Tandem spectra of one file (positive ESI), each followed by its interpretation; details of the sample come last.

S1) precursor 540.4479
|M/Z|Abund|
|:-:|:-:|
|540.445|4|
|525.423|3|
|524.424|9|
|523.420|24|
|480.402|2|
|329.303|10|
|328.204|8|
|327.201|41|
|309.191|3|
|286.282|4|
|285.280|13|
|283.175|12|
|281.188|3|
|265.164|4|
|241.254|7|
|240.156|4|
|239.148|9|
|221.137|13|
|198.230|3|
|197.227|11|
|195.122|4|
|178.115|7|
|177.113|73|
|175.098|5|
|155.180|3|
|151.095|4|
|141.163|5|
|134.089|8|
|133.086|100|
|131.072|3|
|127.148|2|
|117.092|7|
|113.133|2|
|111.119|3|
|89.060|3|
Likely formula C28H58O8 ([M+NH4]+, ion C28H62NO8+). Class: Organooxygen compounds. A better scan would help confirm this. Confidence 0.85. Retention time: 9.5 min.
Structure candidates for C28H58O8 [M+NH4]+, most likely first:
CCCCCCCCCCCCCCOCCOCCOCCOCCOCCOCCOCCO 0.36
not listed 0.64
Peak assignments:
540.445: C28H62NO8+ (precursor)
523.420: C28H59O8+ (loss of NH3)
327.201: C14H31O8+
285.280: C18H37O2+
283.175: C12H27O7+
265.164: C12H25O6+
241.254: C16H33O+
239.148: C10H23O6+
197.227: C14H29+
175.098: C8H15O4+
141.163: C10H21+
117.092: C6H13O2+

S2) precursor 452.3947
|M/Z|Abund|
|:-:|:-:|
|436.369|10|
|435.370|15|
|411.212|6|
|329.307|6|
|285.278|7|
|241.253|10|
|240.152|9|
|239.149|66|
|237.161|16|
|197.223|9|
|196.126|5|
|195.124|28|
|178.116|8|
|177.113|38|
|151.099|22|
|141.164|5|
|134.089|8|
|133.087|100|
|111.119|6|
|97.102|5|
Tentative composition C24H54NO6+. Class: Organooxygen compounds. Confidence 0.75. Retention time: 9.6 min.
Peak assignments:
435.370: C24H51O6+ (loss of NH3)
241.253: C16H33O+
239.149: C10H23O6+
195.124: C8H19O5+
141.164: C10H21+
111.119: C8H15+
97.102: C7H13+

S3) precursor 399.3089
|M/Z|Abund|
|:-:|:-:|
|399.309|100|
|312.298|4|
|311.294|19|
Tentatively 2-[2-[2-(2-tridecan-7-yloxyethoxy)ethoxy]ethoxy]ethanol, CCCCCCC(CCCCCC)OCCOCCOCCOCCO or a related isomer (C21H44O5, [M+Na]+). Class: Organooxygen compounds. Another ion of the same compound would help confirm this. Confidence 0.52. Retention time: 9.1 min.
Peak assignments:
399.309: C21H44NaO5+ (precursor)
311.294: C20H39O2+ (loss of CH5NaO3)

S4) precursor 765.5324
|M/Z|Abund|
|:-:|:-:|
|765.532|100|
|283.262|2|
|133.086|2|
Tentative composition C38H78NaO13+. Another ion of the same compound would help confirm this. Confidence 0.72. Retention time: 9.3 min.
Peak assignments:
765.532: C38H78NaO13+ (precursor)
283.262: C18H35O2+

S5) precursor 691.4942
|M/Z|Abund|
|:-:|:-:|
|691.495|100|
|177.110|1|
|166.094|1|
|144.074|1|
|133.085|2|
Tentative composition C35H72NaO11+. Another ion of the same compound would help confirm this. Retention time: 9.8 min.

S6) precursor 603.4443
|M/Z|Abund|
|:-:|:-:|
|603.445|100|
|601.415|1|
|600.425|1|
Tentative composition C31H64NaO9+. A better scan would help confirm this. Retention time: 9.7 min.

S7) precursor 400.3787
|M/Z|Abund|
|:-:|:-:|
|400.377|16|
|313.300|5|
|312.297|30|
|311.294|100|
Tentatively 2-hydroxyethyl-dimethyl-(2-octadecanoyloxyethyl)azanium, CCCCCCCCCCCCCCCCCC(=O)OCC[N+](C)(C)CCO or a related isomer (C24H50NO3, [M]+). Confidence 0.59. Retention time: 9.0 min.
Structure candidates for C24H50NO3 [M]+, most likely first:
2-hydroxyethyl-dimethyl-(2-octadecanoyloxyethyl)azanium, CCCCCCCCCCCCCCCCCC(=O)OCC[N+](C)(C)CCO 0.59
not listed 0.41
Peak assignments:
400.377: C24H50NO3+ (precursor)
311.294: C20H39O2+ (loss of C4H11NO)

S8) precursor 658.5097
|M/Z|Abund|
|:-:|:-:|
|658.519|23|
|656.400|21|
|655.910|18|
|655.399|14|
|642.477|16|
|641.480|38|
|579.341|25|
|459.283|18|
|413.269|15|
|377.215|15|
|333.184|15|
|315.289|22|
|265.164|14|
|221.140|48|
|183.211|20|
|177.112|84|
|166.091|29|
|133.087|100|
Tentatively C13-Alcohol-10-ethoxylate, CCCCCCCCCCCCCOCCOCCOCCOCCOCCOCCOCCOCCOCCOCCO or a related isomer (C33H68O11, [M+NH4]+). Confidence 0.50. Retention time: 9.0 min.
Structure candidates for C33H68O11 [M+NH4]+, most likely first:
C13-Alcohol-10-ethoxylate, CCCCCCCCCCCCCOCCOCCOCCOCCOCCOCCOCCOCCOCCOCCO 0.34
not listed 0.66
Peak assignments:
642.477: C32H68NO11+ (loss of CH4)
641.480: C33H69O11+ (loss of NH3)
459.283: C20H43O11+
413.269: C19H41O9+
315.289: C19H39O3+
265.164: C12H25O6+
221.140: C10H21O5+
183.211: C13H27+

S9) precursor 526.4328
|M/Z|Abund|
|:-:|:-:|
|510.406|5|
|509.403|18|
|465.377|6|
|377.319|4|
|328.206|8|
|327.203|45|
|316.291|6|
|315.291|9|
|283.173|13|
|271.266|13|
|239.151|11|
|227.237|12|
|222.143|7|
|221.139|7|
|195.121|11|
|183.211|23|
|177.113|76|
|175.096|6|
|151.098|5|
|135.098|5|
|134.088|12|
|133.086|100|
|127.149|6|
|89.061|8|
Likely formula C27H56O8 ([M+NH4]+, ion C27H60NO8+). A better scan would help confirm this. Confidence 0.72. Retention time: 9.1 min.
Structure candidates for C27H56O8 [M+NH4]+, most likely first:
CCCCCCCCCCCCCOCCOCCOCCOCCOCCOCCOCCO 0.13
CC(C)CCCCCCCCCCOCCOCCOCCOCCOCCOCCOCCO 0.11
not listed 0.76
Peak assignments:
509.403: C27H57O8+ (loss of NH3)
465.377: C25H53O7+ (loss of C2H7NO)
327.203: C14H31O8+
283.173: C12H27O7+
271.266: C17H35O2+
239.151: C10H23O6+
227.237: C15H31O+
195.121: C8H19O5+
183.211: C13H27+
175.096: C8H15O4+
151.098: C6H15O4+
127.149: C9H19+

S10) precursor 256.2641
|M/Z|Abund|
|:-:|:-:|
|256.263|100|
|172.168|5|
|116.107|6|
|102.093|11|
Likely formula C16H33NO ([M+H]+, ion C16H34NO+). Confidence 0.76. Retention time: 9.4 min.
Peak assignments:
256.263: C16H34NO+ (precursor)
172.168: C10H22NO+ (loss of C6H12)
116.107: C6H14NO+
102.093: C5H12NO+

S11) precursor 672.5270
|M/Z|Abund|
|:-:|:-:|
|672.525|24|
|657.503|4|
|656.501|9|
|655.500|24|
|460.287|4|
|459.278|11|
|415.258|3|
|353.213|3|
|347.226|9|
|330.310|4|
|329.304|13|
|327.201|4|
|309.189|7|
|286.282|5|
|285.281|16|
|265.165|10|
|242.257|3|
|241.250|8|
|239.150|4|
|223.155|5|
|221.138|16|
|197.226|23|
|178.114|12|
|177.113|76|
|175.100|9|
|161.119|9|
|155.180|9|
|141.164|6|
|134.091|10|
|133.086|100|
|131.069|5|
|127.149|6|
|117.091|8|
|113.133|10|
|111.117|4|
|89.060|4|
Tentatively CCCCCCCCCCCCCCOCCOCCOCCOCCOCCOCCOCCOCCOCCOCCO or a related isomer (C34H70O11, [M+NH4]+). Class: Organooxygen compounds. Confidence 0.52. Retention time: 9.4 min.
Structure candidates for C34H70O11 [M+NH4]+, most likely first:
CCCCCCCCCCCCCCOCCOCCOCCOCCOCCOCCOCCOCCOCCOCCO 0.52
not listed 0.48
Peak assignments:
672.525: C34H74NO11+ (precursor)
655.500: C34H71O11+ (loss of NH3)
459.278: C20H43O11+
329.304: C20H41O3+
309.189: C14H29O7+
285.281: C18H37O2+
265.165: C12H25O6+
241.250: C16H33O+
223.155: C10H23O5+
221.138: C10H21O5+
197.226: C14H29+
161.119: C8H17O3+
155.180: C11H23+
141.164: C10H21+
131.069: C6H11O3+
127.149: C9H19+
117.091: C6H13O2+
113.133: C8H17+
89.060: C4H9O2+

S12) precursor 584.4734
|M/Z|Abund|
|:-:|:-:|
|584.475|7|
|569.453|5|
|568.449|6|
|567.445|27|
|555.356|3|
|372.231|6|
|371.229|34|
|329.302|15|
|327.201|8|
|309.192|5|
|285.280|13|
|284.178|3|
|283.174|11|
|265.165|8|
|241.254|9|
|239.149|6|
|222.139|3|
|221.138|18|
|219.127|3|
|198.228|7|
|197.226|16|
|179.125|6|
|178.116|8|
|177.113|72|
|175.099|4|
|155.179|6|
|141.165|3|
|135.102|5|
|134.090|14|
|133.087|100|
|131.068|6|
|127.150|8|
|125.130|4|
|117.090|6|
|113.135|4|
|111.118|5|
Tentatively CCCCCCCCCCCCCCOCCOCCOCCOCCOCCOCCOCCOCCO or a related isomer (C30H62O9, [M+NH4]+). Class: Organooxygen compounds. Confidence 0.52. Retention time: 9.5 min.
Structure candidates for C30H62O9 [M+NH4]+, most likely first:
CCCCCCCCCCCCCCOCCOCCOCCOCCOCCOCCOCCOCCO 0.52
not listed 0.48
Peak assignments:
584.475: C30H66NO9+ (precursor)
567.445: C30H63O9+ (loss of NH3)
371.229: C16H35O9+
327.201: C14H31O8+
309.192: C14H29O7+
285.280: C18H37O2+
283.174: C12H27O7+
265.165: C12H25O6+
241.254: C16H33O+
239.149: C10H23O6+
221.138: C10H21O5+
197.226: C14H29+
155.179: C11H23+
135.102: C6H15O3+
127.150: C9H19+
117.090: C6H13O2+
111.118: C8H15+

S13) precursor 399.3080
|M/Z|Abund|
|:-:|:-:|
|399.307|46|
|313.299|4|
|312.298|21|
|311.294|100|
Tentatively 2-[2-[2-(2-tridecan-7-yloxyethoxy)ethoxy]ethoxy]ethanol, CCCCCCC(CCCCCC)OCCOCCOCCOCCO or a related isomer (C21H44O5, [M+Na]+). Class: Organooxygen compounds. Another ion of the same compound would help confirm this. Confidence 0.52. Retention time: 9.0 min.
Peak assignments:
399.307: C21H44NaO5+ (precursor)
311.294: C20H39O2+ (loss of CH5NaO3)

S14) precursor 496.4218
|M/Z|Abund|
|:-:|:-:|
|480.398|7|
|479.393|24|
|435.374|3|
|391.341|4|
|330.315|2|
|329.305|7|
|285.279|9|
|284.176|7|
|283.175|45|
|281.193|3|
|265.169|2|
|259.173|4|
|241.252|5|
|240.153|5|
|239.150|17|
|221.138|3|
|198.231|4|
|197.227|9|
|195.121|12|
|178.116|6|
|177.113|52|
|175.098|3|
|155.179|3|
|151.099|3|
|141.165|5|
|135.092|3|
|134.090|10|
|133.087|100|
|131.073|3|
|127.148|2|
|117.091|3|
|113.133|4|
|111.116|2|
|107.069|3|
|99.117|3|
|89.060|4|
Likely formula C26H54O7 ([M+NH4]+, ion C26H58NO7+). Class: Organooxygen compounds. A better scan would help confirm this. Confidence 0.89. Retention time: 9.6 min.
Structure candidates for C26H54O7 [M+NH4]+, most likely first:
3,6,9,12,15,18-Hexaoxadotriacontan-1-ol, CCCCCCCCCCCCCCOCCOCCOCCOCCOCCOCCO 0.35
CCCCCCCCCCCCC(C)OCCOCCOCCOCCOCCOCCO (in silico) 0.06
not listed 0.59
Peak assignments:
479.393: C26H55O7+ (loss of NH3)
283.175: C12H27O7+
241.252: C16H33O+
239.150: C10H23O6+
197.227: C14H29+
195.121: C8H19O5+
141.165: C10H21+
113.133: C8H17+

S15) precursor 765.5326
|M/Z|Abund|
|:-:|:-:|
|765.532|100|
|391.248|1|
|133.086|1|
Tentative composition C38H78NaO13+. Another ion of the same compound would help confirm this. Confidence 0.67. Retention time: 9.4 min.

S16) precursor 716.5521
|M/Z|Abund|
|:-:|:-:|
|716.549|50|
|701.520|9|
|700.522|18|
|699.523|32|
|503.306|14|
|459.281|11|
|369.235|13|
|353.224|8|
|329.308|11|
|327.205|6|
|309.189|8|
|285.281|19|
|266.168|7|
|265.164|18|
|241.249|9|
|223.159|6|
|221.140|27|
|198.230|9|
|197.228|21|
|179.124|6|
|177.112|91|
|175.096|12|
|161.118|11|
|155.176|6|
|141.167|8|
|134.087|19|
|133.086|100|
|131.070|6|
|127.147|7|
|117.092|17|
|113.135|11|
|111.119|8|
Likely formula C36H74O12 ([M+NH4]+, ion C36H78NO12+). Class: Organooxygen compounds. Confidence 0.86. Retention time: 9.4 min.
Structure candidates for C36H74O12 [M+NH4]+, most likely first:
CCCCCCCCCCCCCCOCCOCCOCCOCCOCCOCCOCCOCCOCCOCCOCCO 0.43
not listed 0.57
Peak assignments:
716.549: C36H78NO12+ (precursor)
700.522: C35H74NO12+ (loss of CH4)
699.523: C36H75O12+ (loss of NH3)
503.306: C22H47O12+
459.281: C20H43O11+
309.189: C14H29O7+
285.281: C18H37O2+
265.164: C12H25O6+
221.140: C10H21O5+
197.228: C14H29+
175.096: C8H15O4+
161.118: C8H17O3+
131.070: C6H11O3+
127.147: C9H19+
117.092: C6H13O2+

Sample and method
Source given for the study: Homo sapiens
Instrument: maXis
Sample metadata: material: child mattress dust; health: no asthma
Title: Mattress Dust
Repository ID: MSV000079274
